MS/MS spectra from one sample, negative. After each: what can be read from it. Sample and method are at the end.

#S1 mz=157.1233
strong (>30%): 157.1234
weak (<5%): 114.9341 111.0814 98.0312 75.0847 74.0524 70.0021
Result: C9H17O2-; most likely C9H18O2 as [M-H]-. No structure assigned. Observed at 7.2 min.

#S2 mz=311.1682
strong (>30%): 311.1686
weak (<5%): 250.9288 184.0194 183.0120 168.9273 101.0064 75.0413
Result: Best ion formula, uncertain: C17H27O3S-. Estimated probability 0.59. Observed at 6.6 min.
Annotated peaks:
101.0064 C4H5OS-
183.0120 C8H7O3S- (loss of C9H20)
184.0194 C8H8O3S-•
311.1686 C17H27O3S- (precursor)
Possible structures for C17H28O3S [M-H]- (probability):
4-undecan-2-ylbenzenesulfonic acid, CCCCCCCCCC(C)c1ccc(S(=O)(=O)O)cc1: 0.22
4-undecylbenzenesulfonic acid, CCCCCCCCCCCc1ccc(S(=O)(=O)O)cc1: 0.10
4-undecan-3-ylbenzenesulfonic acid, CCCCCCCCC(CC)c1ccc(S(=O)(=O)O)cc1: 0.04
C11-LAS, CCCCCCC(CCCC)c1ccc(S(=O)(=O)O)cc1: 0.03
other: 0.61

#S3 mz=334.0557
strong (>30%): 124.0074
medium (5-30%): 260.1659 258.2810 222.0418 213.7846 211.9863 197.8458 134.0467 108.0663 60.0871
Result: Tentatively 5'-methylthioadenosine, CSCC1OC(n2cnc3c(N)ncnc32)C(O)C1O (C11H15N5O3S, [M+Cl]-). What was isolated is the M+2 isotope of that ion. Estimated probability 0.59. Observed at 8.7 min.

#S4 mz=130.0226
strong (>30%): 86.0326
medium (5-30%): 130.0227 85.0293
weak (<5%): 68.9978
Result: The ion is C5H5O4-. What was isolated is the M+1 isotope of that ion. Observed at 8.5 min.

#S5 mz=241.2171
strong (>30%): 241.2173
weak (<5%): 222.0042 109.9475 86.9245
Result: The ion is C15H29O2-. Observed at 7.0 min.

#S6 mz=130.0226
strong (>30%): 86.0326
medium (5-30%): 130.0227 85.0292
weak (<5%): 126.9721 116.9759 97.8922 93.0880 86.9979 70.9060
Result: The ion is C5H5O4-. What was isolated is the M+1 isotope of that ion. Observed at 6.8 min.

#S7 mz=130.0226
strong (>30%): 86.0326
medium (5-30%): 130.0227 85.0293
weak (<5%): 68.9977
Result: The ion is C5H5O4-. What was isolated is the M+1 isotope of that ion. Observed at 8.1 min.

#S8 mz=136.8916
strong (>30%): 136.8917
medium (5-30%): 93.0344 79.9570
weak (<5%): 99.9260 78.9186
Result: Reads as inorganic or metal-containing ion. Estimated probability 0.80. The spectrum may be mixed. Observed at 8.4 min.

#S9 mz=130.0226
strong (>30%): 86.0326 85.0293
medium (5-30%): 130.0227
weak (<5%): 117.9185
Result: The ion is C5H5O4-. What was isolated is the M+1 isotope of that ion. Observed at 6.6 min.

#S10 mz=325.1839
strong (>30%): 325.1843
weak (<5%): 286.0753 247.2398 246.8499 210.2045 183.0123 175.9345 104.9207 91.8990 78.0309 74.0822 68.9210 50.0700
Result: Candidate ion formulas, none certain: C18H29O3S- (18% of fragment height). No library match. Observed at 6.5 min.

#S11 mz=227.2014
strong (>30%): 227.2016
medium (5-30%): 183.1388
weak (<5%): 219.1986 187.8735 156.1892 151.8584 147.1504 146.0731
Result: C14H27O2-; most likely C14H28O2 as [M-H]-. No structure assigned. Observed at 6.9 min.

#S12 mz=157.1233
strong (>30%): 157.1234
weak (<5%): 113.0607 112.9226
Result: Best ion formula, uncertain: C9H17O2-. Observed at 7.8 min.

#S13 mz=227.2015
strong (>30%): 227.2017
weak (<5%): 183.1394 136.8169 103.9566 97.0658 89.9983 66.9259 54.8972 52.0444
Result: C14H27O2-; most likely C14H28O2 as [M-H]-. No structure assigned. Observed at 7.2 min.

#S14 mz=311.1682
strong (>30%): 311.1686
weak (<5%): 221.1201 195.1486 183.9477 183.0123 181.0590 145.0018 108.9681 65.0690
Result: Best ion formula, uncertain: C17H27O3S-. Observed at 6.3 min.

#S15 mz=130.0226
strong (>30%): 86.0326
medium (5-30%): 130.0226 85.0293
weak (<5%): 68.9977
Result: The ion is C5H5O4-. What was isolated is the M+1 isotope of that ion. Observed at 8.8 min.

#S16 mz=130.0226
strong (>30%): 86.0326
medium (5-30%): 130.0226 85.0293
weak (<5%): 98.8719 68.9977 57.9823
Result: The ion is C5H5O4-. What was isolated is the M+1 isotope of that ion. Observed at 6.5 min.

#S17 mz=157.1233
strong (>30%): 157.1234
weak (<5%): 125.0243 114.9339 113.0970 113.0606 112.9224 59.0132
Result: C9H17O2-; most likely C9H18O2 as [M-H]-. No structure assigned. Observed at 7.9 min.

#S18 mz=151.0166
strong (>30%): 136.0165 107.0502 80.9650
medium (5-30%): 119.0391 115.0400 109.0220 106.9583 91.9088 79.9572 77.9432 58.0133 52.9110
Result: Reads as inorganic or metal-containing ion. A better scan would help confirm this. Estimated probability 0.78. Observed at 8.1 min.

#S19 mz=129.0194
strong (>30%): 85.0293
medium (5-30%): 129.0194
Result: C5H5O4-; most likely C5H6O4 as [M-H]-. No structure assigned. A better scan would help confirm this. Estimated probability 0.76. Observed at 8.1 min.
Annotated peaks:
85.0293 C4H5O2- (loss of CO2)
129.0194 C5H5O4- (precursor)
Possible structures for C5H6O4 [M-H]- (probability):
Itaconic acid, C=C(CC(=O)O)C(=O)O: 0.10
2-(4-oxooxetan-2-yl)acetic acid, O=C(O)CC1CC(=O)O1: 0.03
other: 0.87

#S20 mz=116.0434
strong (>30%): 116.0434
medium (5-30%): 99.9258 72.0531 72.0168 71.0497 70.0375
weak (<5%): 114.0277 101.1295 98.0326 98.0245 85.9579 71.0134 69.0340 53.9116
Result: The ion is C5H7O3-. What was isolated is the M+1 isotope of that ion. Observed at 8.3 min.

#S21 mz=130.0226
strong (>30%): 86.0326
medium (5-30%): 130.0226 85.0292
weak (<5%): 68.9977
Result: The ion is C5H5O4-. What was isolated is the M+1 isotope of that ion. Observed at 8.4 min.

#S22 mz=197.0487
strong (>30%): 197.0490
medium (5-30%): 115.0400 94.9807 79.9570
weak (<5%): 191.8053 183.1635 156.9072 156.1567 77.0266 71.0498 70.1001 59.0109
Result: C6H13O5S-; most likely C6H14O5S as [M-H]-. No structure assigned. A better scan would help confirm this. Estimated probability 0.88. Observed at 7.0 min.
Annotated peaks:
71.0498 C4H7O- (loss of C2H6O4S)
94.9807 CH3O3S- (loss of C5H10O2)
115.0400 C5H7O3- (loss of CH6O2S)
197.0490 C6H13O5S- (precursor)

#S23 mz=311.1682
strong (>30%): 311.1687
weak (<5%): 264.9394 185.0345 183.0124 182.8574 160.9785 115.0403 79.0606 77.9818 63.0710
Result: [M-H]- of C17H28O3S; a weak lead is C11-LAS, CCCCCCC(CCCC)c1ccc(S(=O)(=O)O)cc1 or something close to it. Observed at 6.5 min.

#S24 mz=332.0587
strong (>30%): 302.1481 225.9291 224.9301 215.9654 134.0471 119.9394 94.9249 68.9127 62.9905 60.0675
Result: Tentatively 5'-methylthioadenosine, CSCC1OC(n2cnc3c(N)ncnc32)C(O)C1O (C11H15N5O3S, [M+Cl]-). Some main peaks are unassigned, so the spectrum may be mixed. Observed at 8.7 min.

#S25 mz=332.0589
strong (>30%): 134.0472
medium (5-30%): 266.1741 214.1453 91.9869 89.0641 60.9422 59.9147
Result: Tentatively 5'-methylthioadenosine, CSCC1OC(n2cnc3c(N)ncnc32)C(O)C1O (C11H15N5O3S, [M+Cl]-). Estimated probability 0.64. Observed at 8.8 min.
Annotated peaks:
134.0472 C5H4N5- (loss of C6H11ClO3S)
Possible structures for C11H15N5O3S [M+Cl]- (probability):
5'-methylthioadenosine, CSCC1OC(n2cnc3c(N)ncnc32)C(O)C1O: 0.64
other: 0.36

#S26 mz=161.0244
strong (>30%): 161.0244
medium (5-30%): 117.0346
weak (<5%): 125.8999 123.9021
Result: Tentatively 4-Hydroxycoumarin, O=c1cc(O)c2ccccc2o1 (C9H6O3, [M-H]-). Likely class: Coumarins and derivatives. Estimated probability 0.53. Observed at 8.0 min.
Annotated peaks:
117.0346 C8H5O- (loss of CO2)
161.0244 C9H5O3- (precursor)
Possible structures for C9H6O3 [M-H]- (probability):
4-Hydroxycoumarin, O=c1cc(O)c2ccccc2o1: 0.53
other: 0.47

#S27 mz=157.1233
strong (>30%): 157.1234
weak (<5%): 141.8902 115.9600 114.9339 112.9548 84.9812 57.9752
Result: The ion is C9H17O2-. Observed at 7.1 min.

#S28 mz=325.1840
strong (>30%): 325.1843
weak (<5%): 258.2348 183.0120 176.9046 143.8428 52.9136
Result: Best ion formula, uncertain: C18H29O3S-. Estimated probability 0.52. Observed at 6.8 min.
Annotated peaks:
183.0120 C8H7O3S- (loss of C10H22)
325.1843 C18H29O3S- (precursor)
Possible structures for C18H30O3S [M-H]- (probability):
Dodecylbenzenesulfonic acid, CCCCCCCCCCCCc1ccc(S(=O)(=O)O)cc1: 0.30
other: 0.70

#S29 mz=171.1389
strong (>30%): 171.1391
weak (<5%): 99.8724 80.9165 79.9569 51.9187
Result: The ion is C10H19O2-. Observed at 7.1 min.

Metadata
Organism or sample type: Mus musculus
Instrument: Thermo Exactive Plus Orbitrap
Treatment: cystine starvation plus LPS
Time: 9 h
Method: HILIC, negative mode
Material: bone marrow-derived macrophages
Genotype: wild type
Run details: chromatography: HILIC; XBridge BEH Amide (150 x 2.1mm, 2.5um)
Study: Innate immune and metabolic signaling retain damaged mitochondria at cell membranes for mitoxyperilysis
